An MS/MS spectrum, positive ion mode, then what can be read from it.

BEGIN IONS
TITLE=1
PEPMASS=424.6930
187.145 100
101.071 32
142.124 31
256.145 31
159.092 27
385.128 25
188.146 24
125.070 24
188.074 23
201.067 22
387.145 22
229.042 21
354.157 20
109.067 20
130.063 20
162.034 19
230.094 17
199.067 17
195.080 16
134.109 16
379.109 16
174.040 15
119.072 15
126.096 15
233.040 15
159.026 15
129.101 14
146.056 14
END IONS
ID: Low-mass fragments fit 159.092 C10H11N2+, 101.071 C4H9N2O+. Possible markers: 159.092 (tryptophan immonium). Elutes at 5.2 min.

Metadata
Sample origin: Solanum tuberosum
MS platform: maXis Impact
Preparation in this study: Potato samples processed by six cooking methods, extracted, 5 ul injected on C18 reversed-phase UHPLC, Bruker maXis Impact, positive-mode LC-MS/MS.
Run details: flesh color: White; strain: Russet Burbank; method: C18 reversed-phase, positive polarity, maXis Impact; treatment: raw (unprocessed); material: potato tuber
Project: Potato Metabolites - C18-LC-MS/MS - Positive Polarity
